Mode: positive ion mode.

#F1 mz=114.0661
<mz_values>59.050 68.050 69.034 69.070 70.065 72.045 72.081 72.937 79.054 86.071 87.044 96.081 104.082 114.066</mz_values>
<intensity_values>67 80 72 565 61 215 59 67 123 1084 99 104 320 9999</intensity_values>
<assignment>"C3H7O+" "" "" "" "" "C3H6NO+" "" "" "" "C3H8N3+" "" "" "" "C4H8N3O+ (precursor)"</assignment>
Call: Tentatively Creatinine, CN1CC(=O)NC1=N (C4H7N3O, [M+H]+). It comes off at 1.1 min.
Chance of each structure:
- Creatinine, CN1CC(=O)NC1=N as [M+H]+ 52%
- Creatine, CN(CC(=O)O)C(=N)N as [M+H-H2O]+ 7%
- other 41%

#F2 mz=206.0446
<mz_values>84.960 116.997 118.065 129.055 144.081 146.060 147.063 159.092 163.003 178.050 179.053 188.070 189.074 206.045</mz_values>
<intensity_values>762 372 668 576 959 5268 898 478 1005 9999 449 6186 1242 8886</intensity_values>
<assignment>"" "" "C8H8N+" "" "" "" "" "" "" "C9H8NO3+" "" "" "" "C10H8NO4+ (precursor)"</assignment>
Call: Likely xanthurenic acid, O=C(O)c1cc(O)c2cccc(O)c2n1 (C10H7NO4, [M+H]+). Class: Quinolines and derivatives. It comes off at 1.0 min.
Chance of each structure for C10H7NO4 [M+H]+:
- xanthurenic acid, O=C(O)c1cc(O)c2cccc(O)c2n1 74%
- other 26%

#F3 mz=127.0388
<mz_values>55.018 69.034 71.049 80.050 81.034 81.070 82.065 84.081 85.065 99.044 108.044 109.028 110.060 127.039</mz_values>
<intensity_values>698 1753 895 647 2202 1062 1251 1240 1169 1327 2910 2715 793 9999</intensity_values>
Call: Mass differences fit H2O to 109.028, CO to 99.044, CH2O2 to 81.034. Small ions: 109.028 C6H5O2+, 99.044 C5H7O2+, 81.034 C5H5O+, 71.049 C4H7O+, 69.034 C4H5O+, 55.018 C3H3O+. No confident formula. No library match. It comes off at 1.1 min.

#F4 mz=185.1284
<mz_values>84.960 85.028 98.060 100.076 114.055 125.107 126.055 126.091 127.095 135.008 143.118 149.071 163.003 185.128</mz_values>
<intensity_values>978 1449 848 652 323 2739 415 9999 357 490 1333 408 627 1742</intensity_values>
<assignment>"" "C4H5O2+" "C5H8NO+" "C5H10NO+" "" "C7H13N2+" "C6H8NO2+" "C7H12NO+" "" "" "C7H15N2O+" "" "" "C9H17N2O2+ (precursor)"</assignment>
Call: [M+H]+ of C9H16N2O2; a weak lead is N-[3-(2-oxopyrrolidin-1-yl)propyl]acetamide, CC(=O)NCCCN1CCCC1=O or something close to it. It comes off at 1.1 min.
Chance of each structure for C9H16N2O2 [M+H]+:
- N-[3-(2-oxopyrrolidin-1-yl)propyl]acetamide, CC(=O)NCCCN1CCCC1=O 48%
- other 52%

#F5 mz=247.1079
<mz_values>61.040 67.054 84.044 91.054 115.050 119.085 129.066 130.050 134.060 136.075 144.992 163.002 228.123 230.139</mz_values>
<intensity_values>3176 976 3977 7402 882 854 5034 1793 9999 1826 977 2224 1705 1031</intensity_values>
<assignment>"" "C5H7+" "C4H6NO+" "C7H7+" "C4H7N2O2+" "C9H11+" "C5H9N2O2+" "C5H8NO3+" "C8H8NO+" "C8H10NO+" "" "" "" ""</assignment>
Call: Ion C13H15N2O3+, likely [M+H]+ of C13H14N2O3; structure open. It comes off at 1.0 min.
Chance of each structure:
- Antineoplaston A10, O=C1CCC(NC(=O)Cc2ccccc2)C(=O)N1 as [M+H]+ 17%
- Phenylacetylglutamine, NC(=O)CCC(NC(=O)Cc1ccccc1)C(=O)O as [M+H-H2O]+ 13%
- other 70%

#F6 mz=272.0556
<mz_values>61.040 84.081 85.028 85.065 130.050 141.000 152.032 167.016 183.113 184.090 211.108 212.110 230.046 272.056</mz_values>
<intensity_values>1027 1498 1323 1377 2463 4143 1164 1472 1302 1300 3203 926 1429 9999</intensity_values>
<assignment>"" "C5H10N+" "C4H5O2+" "C5H9O+" "C5H8NO3+" "C6H5O2S+" "C5H7NNaO3+" "C8H7O2S+" "" "" "" "" "C7H13NNaO4S+" "C9H15NNaO5S+ (precursor)"</assignment>
Call: Ion C9H15NNaO5S+, likely [M+Na]+ of C9H15NO5S; structure open. This scan alone may not settle the call. It comes off at 1.0 min.

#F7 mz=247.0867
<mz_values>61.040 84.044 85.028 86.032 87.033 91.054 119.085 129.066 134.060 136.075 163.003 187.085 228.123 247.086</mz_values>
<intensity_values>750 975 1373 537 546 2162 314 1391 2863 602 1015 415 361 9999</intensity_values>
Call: Ion formula probably C16H11N2O+. This ion alone may not settle the call. It comes off at 1.1 min.

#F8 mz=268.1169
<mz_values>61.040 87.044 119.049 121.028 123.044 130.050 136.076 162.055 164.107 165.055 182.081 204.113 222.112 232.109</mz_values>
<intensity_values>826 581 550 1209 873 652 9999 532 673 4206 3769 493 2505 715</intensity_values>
<assignment>"" "C4H7O2+" "C8H7O+" "C7H5O2+" "C7H7O2+" "C5H8NO3+" "C8H10NO+" "C9H8NO2+" "C10H14NO+" "C9H9O3+" "C9H12NO3+" "" "C12H16NO3+" ""</assignment>
Call: [M+H]+ of C13H17NO5; a weak lead is O=C(CCCO)NC(Cc1ccc(O)cc1)C(=O)O or something close to it. Class: Carboxylic acids and derivatives. It comes off at 1.1 min.

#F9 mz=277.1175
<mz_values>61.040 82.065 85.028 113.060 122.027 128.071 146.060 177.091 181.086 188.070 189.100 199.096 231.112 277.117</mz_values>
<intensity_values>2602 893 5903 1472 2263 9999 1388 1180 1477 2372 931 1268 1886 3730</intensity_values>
<assignment>"" "C5H8N+" "C4H5O2+" "C6H9O2+" "" "C6H10NO2+" "C9H8NO+" "C11H13O2+" "C10H13O3+" "C11H10NO2+" "" "C10H15O4+" "C13H15N2O2+" "C14H17N2O4+ (precursor)"</assignment>
Call: Ion formula probably C14H17N2O4+. It comes off at 1.1 min.

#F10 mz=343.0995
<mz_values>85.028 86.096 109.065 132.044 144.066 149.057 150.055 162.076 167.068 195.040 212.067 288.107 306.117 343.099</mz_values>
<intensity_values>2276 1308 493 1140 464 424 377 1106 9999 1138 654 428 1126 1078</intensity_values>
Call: Mass differences fit C6H8O6 to 167.068. Small ions: 162.076 C6H12NO4+, 86.096 C5H12N+, 85.028 C4H5O2+. No confident formula. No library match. It comes off at 1.1 min.

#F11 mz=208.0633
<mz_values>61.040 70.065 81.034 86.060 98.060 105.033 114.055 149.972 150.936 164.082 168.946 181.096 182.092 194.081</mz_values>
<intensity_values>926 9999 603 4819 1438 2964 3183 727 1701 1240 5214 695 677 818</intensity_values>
<assignment>"" "C4H8N+" "C5H5O+" "C4H8NO+" "C5H8NO+" "C7H5O+" "C5H8NO2+" "" "" "" "" "" "" ""</assignment>
Call: Ion C7H14NO4S+, likely [M+H]+ of C7H13NO4S; structure open. It comes off at 1.0 min.

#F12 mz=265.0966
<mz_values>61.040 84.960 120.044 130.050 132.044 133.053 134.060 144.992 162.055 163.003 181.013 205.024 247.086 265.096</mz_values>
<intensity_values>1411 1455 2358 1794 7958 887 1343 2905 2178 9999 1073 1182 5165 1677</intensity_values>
<assignment>"" "" "C7H6NO+" "" "C8H6NO+" "" "C8H8NO+" "" "C9H8NO2+" "" "" "" "C16H11N2O+" "C16H13N2O2+ (precursor)"</assignment>
Call: Ion C16H13N2O2+, likely [M+H]+ of C16H12N2O2; structure open. It comes off at 1.1 min.
Chance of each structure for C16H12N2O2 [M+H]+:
- 2-(3-oxo-1,2-dihydroindol-2-yl)-1,2-dihydroindol-3-one, O=C1c2ccccc2NC1C1Nc2ccccc2C1=O 29%
- 3-(2-oxo-1,3-dihydroindol-3-yl)-1,3-dihydroindol-2-one, O=C1Nc2ccccc2C1C1C(=O)Nc2ccccc21 5%
- 1-(3-oxo-1,2-dihydroindol-2-yl)-2H-indol-3-one, O=C1CN(C2Nc3ccccc3C2=O)c2ccccc21 4%
- other 62%

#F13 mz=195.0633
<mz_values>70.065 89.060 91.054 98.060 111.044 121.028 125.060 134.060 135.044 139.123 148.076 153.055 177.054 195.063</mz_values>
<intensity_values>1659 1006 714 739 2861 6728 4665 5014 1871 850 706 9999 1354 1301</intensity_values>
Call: Small ions: 153.055 C8H9O3+, 125.060 C7H9O2+, 111.044 C6H7O2+, 91.054 C7H7+, 89.060 C4H9O2+. No confident formula. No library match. It comes off at 1.1 min.

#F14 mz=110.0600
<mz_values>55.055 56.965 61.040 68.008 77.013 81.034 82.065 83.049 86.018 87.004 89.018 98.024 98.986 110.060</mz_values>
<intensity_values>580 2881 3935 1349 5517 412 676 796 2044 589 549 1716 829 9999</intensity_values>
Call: Ion formula probably C6H8NO+. Some main peaks are unassigned, so the spectrum may be mixed. It comes off at 1.1 min.

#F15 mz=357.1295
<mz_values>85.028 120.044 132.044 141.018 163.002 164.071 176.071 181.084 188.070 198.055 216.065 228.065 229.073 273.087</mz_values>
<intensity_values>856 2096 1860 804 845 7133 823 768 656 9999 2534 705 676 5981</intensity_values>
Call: Probably not a sample metabolite as such: calcium adduct ion, CaC11H27NO9+. It comes off at 1.1 min.

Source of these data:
Species: Homo sapiens
MS platform: Q Exactive
Study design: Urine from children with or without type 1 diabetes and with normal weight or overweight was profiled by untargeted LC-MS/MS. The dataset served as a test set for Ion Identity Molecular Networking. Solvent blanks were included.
This injection: material: urine; clinical group: type 1 diabetes, overweight; method: C18 RP-UHPLC, positive mode, Q Exactive
Dataset: IIN - Seed Urine Data
Keywords: Urine, Diabetes, Human
Repository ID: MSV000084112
